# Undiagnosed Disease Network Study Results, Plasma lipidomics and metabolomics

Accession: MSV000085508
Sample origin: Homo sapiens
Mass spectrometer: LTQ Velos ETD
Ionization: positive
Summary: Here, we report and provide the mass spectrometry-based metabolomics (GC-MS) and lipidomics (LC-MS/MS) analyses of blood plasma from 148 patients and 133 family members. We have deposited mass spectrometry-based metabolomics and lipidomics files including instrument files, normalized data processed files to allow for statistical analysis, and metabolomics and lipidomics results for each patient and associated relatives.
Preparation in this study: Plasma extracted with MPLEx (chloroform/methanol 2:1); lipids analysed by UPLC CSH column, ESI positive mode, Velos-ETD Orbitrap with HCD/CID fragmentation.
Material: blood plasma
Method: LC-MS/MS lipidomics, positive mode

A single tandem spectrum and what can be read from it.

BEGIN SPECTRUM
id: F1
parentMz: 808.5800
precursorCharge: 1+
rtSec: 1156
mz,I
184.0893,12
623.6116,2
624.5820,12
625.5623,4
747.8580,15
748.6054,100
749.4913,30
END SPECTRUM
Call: Ion formula probably C44H84NNaO8P+.
